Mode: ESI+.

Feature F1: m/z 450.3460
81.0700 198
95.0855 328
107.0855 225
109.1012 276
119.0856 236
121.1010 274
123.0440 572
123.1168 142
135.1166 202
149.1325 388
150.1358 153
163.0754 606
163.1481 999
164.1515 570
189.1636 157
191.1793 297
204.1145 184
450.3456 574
Tentative composition C31H45O2+. The selected precursor is its M+1 isotope peak. RT 389 s.

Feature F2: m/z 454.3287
58.0656 999 = C3H8N+
69.0702 50 = C5H9+
72.0810 209 = C4H10N+
81.0700 116 = C6H9+
95.0855 175 = C7H11+
96.0889 68
107.0854 65 = C8H11+
109.1012 126 = C8H13+
121.1012 56
123.1167 79 = C9H15+
124.1200 54
135.1166 55
149.1325 78 = C11H17+
150.1360 77
163.1480 133 = C12H19+
164.1515 187
165.1545 93
313.2736 82 = C19H37O3+ loss of C3H12NO3P
Tentative composition C22H49NO6P+. This spectrum alone may not be enough to confirm it. RT 369 s.

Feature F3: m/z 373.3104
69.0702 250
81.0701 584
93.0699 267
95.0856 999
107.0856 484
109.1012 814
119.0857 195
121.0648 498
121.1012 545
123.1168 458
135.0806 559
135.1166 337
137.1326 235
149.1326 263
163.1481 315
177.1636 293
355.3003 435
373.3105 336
Losses from the precursor: H2O to 355.3003. Fragments with one fitting formula: 163.1481 C12H19+, 149.1326 C11H17+, 137.1326 C10H17+, 135.0806 C9H11O+, 123.1168 C9H15+, 121.0648 C8H9O+, 119.0857 C9H11+, 109.1012 C8H13+, 107.0856 C8H11+, 95.0856 C7H11+, 93.0699 C7H9+, 81.0701 C6H9+, 69.0702 C5H9+. RT 379 s.

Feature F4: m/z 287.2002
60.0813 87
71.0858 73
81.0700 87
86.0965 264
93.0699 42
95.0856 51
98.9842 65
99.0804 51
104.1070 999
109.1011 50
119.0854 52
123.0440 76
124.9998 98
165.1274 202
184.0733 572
Fragments with one fitting formula: 165.1274 C11H17O+, 123.0440 C7H7O2+, 119.0854 C9H11+, 109.1011 C8H13+, 99.0804 C6H11O+, 95.0856 C7H11+, 86.0965 C5H12N+, 81.0700 C6H9+, 71.0858 C5H11+, 60.0813 C3H10N+. RT 376 s.

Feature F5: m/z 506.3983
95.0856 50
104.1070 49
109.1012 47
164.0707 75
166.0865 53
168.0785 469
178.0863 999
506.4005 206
Fragments with one fitting formula: 166.0865 C9H12NO2+, 95.0856 C7H11+. RT 382 s.

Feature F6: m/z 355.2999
67.0546 184 = C5H7+
69.0702 194 = C5H9+
81.0701 455 = C6H9+
93.0699 239 = C7H9+
95.0856 855 = C7H11+
107.0855 470 = C8H11+
109.1012 994 = C8H13+
121.0649 489 = C8H9O+
121.1012 517
123.0440 999
123.1167 381 = C9H15+
135.0804 492 = C9H11O+
135.1167 287
149.1325 374 = C11H17+
163.0755 200
163.1481 477 = C12H19+ loss of C13H20O
177.1638 279 = C13H21+ loss of C12H18O
355.3003 648 = precursor
Composition C25H39O+; not identified further. RT 375 s.

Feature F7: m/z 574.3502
86.0965 127 = C5H12N+
104.1069 200 = C5H14NO+
124.9997 47 = C2H6O4P+
184.0732 999 = C5H15NO4P+
Tentative composition C29H53NO8P+. RT 372 s.

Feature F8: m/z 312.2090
79.0544 50 = C6H7+
105.0698 57 = C8H9+
115.0309 105 = C6H8Cl+ loss of C12H23NO
124.1120 57 = C8H14N+ loss of C10H17ClO
125.1197 85
133.1011 82 = C10H13+ loss of C8H18ClNO
138.1277 47 = C9H16N+ loss of C9H15ClO
150.1277 115 = C10H16N+ loss of C8H15ClO
164.1434 178 = C11H18N+ loss of C7H13ClO
165.1510 62
166.1591 44 = C11H20N+ loss of C7H11ClO
179.1666 53
196.1695 41 = C12H22NO+ loss of C6H9Cl
294.1983 999 = C18H29ClN+ loss of H2O
312.2087 912 = precursor
Tentative composition C18H31ClNO+. RT 376 s.

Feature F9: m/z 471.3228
71.0858 328 = C5H11+
81.0701 156 = C6H9+
95.0855 155 = C7H11+
98.9842 199
99.0805 231 = C6H11O+
119.0855 139 = C9H11+
145.1011 161 = C11H13+
155.0105 443
159.1170 170 = C12H15+
163.1481 119 = C12H19+
165.1274 999 = C11H17O+
185.1323 215 = C14H17+
201.1637 198 = C15H21+
203.1432 178 = C14H19O+
215.1794 145 = C16H23+
219.1744 149 = C15H23O+
317.2475 462 = C21H33O2+ loss of C10H11Na
471.3239 226 = precursor
Tentative composition C31H44NaO2+. This ion alone may not settle the call. RT 374 s.

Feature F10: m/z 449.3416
69.0702 78 = C5H9+
81.0701 132 = C6H9+
93.0699 73 = C7H9+
95.0855 210 = C7H11+
107.0856 181 = C8H11+
109.1012 198 = C8H13+
121.1012 150
123.0440 375 = C7H7O2+
123.1168 101 = C9H15+
135.1167 131
149.0597 74 = C9H9O2+
149.1325 342 = C11H17+
163.0754 126 = C10H11O2+
163.1481 999 = C12H19+
177.1638 102 = C13H21+
189.0911 72 = C12H13O2+
191.1793 107 = C14H23+
449.3412 304 = precursor
Tentative composition C31H45O2+. Likely class: Prenol lipids. RT 388 s.

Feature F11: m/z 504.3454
57.0704 61 = C4H9+
69.0702 66 = C5H9+
71.0733 80
81.0702 54 = C6H9+
86.0966 999 = C5H12N+
95.0855 70 = C7H11+
109.1010 41 = C8H13+
124.9999 255 = C2H6O4P+
163.0155 335 = C5H8O4P+
178.0865 52 = C10H12NO2+
181.0257 62 = C5H10O5P+
184.0734 75 = C5H15NO4P+
319.1101 50
375.1712 129
431.2365 46
445.2719 120 = C23H42O6P+ loss of C3H9N
504.3445 984 = precursor
Tentative composition C26H51NO6P+. RT 387 s.

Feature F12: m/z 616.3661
57.0704 149 = C4H9+
70.0654 878 = C4H8N+
71.0858 118 = C5H11+
85.1012 143 = C6H13+
89.0598 552
95.0856 212 = C7H11+
109.1011 225 = C8H13+
121.1011 113
123.0440 231 = C7H7O2+
133.0860 265
134.0966 124 = C9H12N+
149.1324 210 = C11H17+
163.0756 136 = C10H11O2+
163.1484 445 = C12H19+
189.0914 131 = C12H13O2+
191.1793 999 = C14H23+
449.3395 247
518.4039 160
Tentative composition C35H54NO6S+. RT 376 s.

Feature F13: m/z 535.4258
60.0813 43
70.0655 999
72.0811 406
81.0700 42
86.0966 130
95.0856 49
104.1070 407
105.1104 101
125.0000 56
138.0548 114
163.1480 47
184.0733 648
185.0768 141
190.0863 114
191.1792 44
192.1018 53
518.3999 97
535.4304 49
Fragments with one fitting formula: 138.0548 C7H8NO2+, 104.1070 C5H14NO+, 86.0966 C5H12N+, 72.0811 C4H10N+, 70.0655 C4H8N+. RT 381 s.

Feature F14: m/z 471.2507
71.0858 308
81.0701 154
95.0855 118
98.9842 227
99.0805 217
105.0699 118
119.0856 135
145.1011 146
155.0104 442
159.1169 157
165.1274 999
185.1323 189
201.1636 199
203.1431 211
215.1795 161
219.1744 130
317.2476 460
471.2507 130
Fragments with one fitting formula: 165.1274 C11H17O+, 159.1169 C12H15+, 145.1011 C11H13+, 119.0856 C9H11+, 105.0699 C8H9+, 99.0805 C6H11O+, 95.0855 C7H11+, 81.0701 C6H9+, 71.0858 C5H11+. Formula candidates: C24H40O7P+ 0.42. RT 375 s.

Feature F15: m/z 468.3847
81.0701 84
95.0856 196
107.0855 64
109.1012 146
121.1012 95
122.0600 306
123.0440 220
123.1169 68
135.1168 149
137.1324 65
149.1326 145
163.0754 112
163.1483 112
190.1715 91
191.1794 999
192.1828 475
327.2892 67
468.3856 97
Fragments with one fitting formula: 163.1483 C12H19+, 149.1326 C11H17+, 137.1324 C10H17+, 123.1169 C9H15+, 123.0440 C7H7O2+, 122.0600 C7H8NO+, 109.1012 C8H13+, 107.0855 C8H11+, 95.0856 C7H11+, 81.0701 C6H9+. RT 382 s.

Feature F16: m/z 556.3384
57.0704 232 = C4H9+
71.0859 268 = C5H11+
72.0812 298 = C4H10N+
73.0650 85 = C4H9O+
83.0855 77 = C6H11+
85.1014 232 = C6H13+
86.0966 441 = C5H12N+
89.0598 999
90.0630 159
107.0848 71 = C8H11+
124.9998 107 = C2H6O4P+
133.0855 324
133.1012 78 = C10H13+
165.1276 79 = C11H17O+
168.0783 376 = C5H15NO3P+
184.0720 74
210.0404 71
556.3436 273 = precursor
Tentative composition C29H51NO7P+. This spectrum alone may not be enough to confirm it. RT 377 s.

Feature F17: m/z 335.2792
57.0704 253 = C4H9+
71.0858 257 = C5H11+
73.0651 42 = C4H9O+
85.1013 259 = C6H13+
89.0598 999
107.0705 62 = C4H11O3+
133.0859 325
151.0962 41 = C6H15O4+ loss of C12H24O
177.1117 45
195.1227 123 = C8H19O5+ loss of C10H20
335.2798 44 = precursor
[M+H]+ of C18H38O5; a weak lead is 2-[2-[2-(2-decoxyethoxy)ethoxy]ethoxy]ethanol, CCCCCCCCCCOCCOCCOCCOCCO or something close to it. Likely class: Organooxygen compounds. RT 381 s.
Ranked candidates for C18H38O5 [M+H]+: 2-[2-[2-(2-decoxyethoxy)ethoxy]ethoxy]ethanol, CCCCCCCCCCOCCOCCOCCOCCO: 70%; other: 30%

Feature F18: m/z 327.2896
57.0704 363 = C4H9+
67.0546 150 = C5H7+
69.0702 161 = C5H9+
71.0859 252 = C5H11+
81.0701 569 = C6H9+
83.0858 179 = C6H11+
85.1014 166 = C6H13+
95.0856 500 = C7H11+
107.0856 173 = C8H11+
109.1012 398 = C8H13+
121.1013 190
123.0441 651
123.1168 196 = C9H15+
135.1169 144
149.1326 281 = C11H17+ loss of C9H22O3
163.0757 155
163.1481 158 = C12H19+ loss of C8H20O3
327.2887 999 = precursor
Composition C20H39O3+; not identified further. RT 385 s.

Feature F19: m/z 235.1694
57.0704 165 = C4H9+ (piece *C(C)(C)C)
123.0440 62 = C7H7O2+ loss of C8H16
179.1067 256 = C11H15O2+ (piece *c1cc(C=O)cc(C(C)(C)C)c1O)
235.1693 999 = precursor
[M+H]+ of C15H22O2, probably 3,5-Ditert-butyl-4-hydroxybenzaldehyde, CC(C)(C)c1cc(C=O)cc(C(C)(C)C)c1O. RT 381 s.
Ranked candidates for C15H22O2 [M+H]+: 3,5-Ditert-butyl-4-hydroxybenzaldehyde, CC(C)(C)c1cc(C=O)cc(C(C)(C)C)c1O: 88%; 3,5-Di-tert-butylsalicylaldehyde, CC(C)(C)c1cc(C=O)c(O)c(C(C)(C)C)c1: 6%; other: 6%

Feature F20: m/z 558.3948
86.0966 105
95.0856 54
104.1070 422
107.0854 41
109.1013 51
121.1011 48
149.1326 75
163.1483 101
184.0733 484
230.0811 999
Fragments with one fitting formula: 163.1483 C12H19+, 149.1326 C11H17+, 109.1013 C8H13+, 104.1070 C5H14NO+, 95.0856 C7H11+, 86.0966 C5H12N+. RT 382 s.

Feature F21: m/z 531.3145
69.0702 75 = C5H9+
81.0700 149 = C6H9+
93.0697 65 = C7H9+
95.0855 235 = C7H11+
107.0856 200 = C8H11+
109.1012 184 = C8H13+
121.1012 147
123.0443 124 = C7H7O2+
123.1170 111 = C9H15+
135.1165 167
149.1325 441 = C11H17+
163.1481 999 = C12H19+
177.1638 112 = C13H21+
191.1789 159 = C14H23+
203.0100 80
203.1794 66 = C15H23+
451.3582 69 = C31H47O2+ loss of SO3
531.3206 64
Tentative composition C31H47O5S+. RT 378 s.

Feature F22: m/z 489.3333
71.0858 391 = C5H11+
81.0700 141 = C6H9+
98.9842 944
99.0804 267 = C6H11O+
119.0855 160 = C9H11+
145.1011 171 = C11H13+
155.0104 149
159.1167 152 = C12H15+
165.1274 999 = C11H17O+
173.0210 345 = C8H6NaO3+
185.1325 201 = C14H17+
201.1636 159 = C15H21+
203.1431 252 = C14H19O+
215.1794 199 = C16H23+
233.1899 162 = C16H25O+
317.2475 548 = C21H33O2+ loss of C10H13NaO
391.2835 151
489.3338 572 = precursor
Tentative composition C31H46NaO3+. This ion alone may not settle the call. RT 368 s.

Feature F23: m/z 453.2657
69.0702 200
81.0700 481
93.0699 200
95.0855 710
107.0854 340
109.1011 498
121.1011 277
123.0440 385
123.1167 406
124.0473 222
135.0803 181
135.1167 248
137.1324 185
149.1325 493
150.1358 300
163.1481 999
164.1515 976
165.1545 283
Fragments with one fitting formula: 163.1481 C12H19+, 149.1325 C11H17+, 137.1324 C10H17+, 135.0803 C9H11O+, 123.1167 C9H15+, 123.0440 C7H7O2+, 109.1011 C8H13+, 107.0854 C8H11+, 95.0855 C7H11+, 93.0699 C7H9+, 81.0700 C6H9+, 69.0702 C5H9+. RT 366 s.

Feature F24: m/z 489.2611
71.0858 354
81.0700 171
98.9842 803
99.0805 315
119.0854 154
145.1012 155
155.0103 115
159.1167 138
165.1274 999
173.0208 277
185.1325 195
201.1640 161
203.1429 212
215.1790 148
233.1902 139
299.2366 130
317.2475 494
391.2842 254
Losses from the precursor: H3PO4 to 391.2842. Formula candidates: C24H42O8P+ 0.81. Top candidate: [M+H]+ of C24H41O8P. Assuming C24H42O8P+: fragments: 391.2842 C24H39O4+, 317.2475 C21H33O2+, 299.2366 C21H31O+, 233.1902 C16H25O+, 215.1790 C16H23+, 203.1429 C14H19O+, 201.1640 C15H21+, 185.1325 C14H17+, 173.0208 C3H10O6P+, 165.1274 C11H17O+, 159.1167 C12H15+, 155.0103 C3H8O5P+, 145.1012 C11H13+, 119.0854 C9H11+, 99.0805 C6H11O+, 98.9842 H4O4P+, 81.0700 C6H9+, 71.0858 C5H11+. RT 371 s.

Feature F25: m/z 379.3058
57.0341 119 = C3H5O+
57.0704 385 = C4H9+
71.0859 372 = C5H11+
81.0699 171 = C6H9+
83.0859 110 = C6H11+
85.1014 325 = C6H13+
89.0598 999 = C4H9O2+
95.0855 135 = C7H11+
98.0209 86
98.9843 607
109.1011 105 = C8H13+
123.0439 163 = C7H7O2+
133.0860 408 = C6H13O3+
133.1007 85 = C10H13+
135.1171 110
136.9728 72
155.0105 943
173.1331 74 = C13H17+
Tentative composition C20H43O6+. RT 382 s.
Ranked candidates for C20H42O6 [M+H]+: 2-[2-[2-[2-(2-decoxyethoxy)ethoxy]ethoxy]ethoxy]ethanol, CCCCCCCCCCOCCOCCOCCOCCOCCO: 39%; other: 61%

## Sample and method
Source given for the study: environmental samples
Instrument: Q Exactive
Study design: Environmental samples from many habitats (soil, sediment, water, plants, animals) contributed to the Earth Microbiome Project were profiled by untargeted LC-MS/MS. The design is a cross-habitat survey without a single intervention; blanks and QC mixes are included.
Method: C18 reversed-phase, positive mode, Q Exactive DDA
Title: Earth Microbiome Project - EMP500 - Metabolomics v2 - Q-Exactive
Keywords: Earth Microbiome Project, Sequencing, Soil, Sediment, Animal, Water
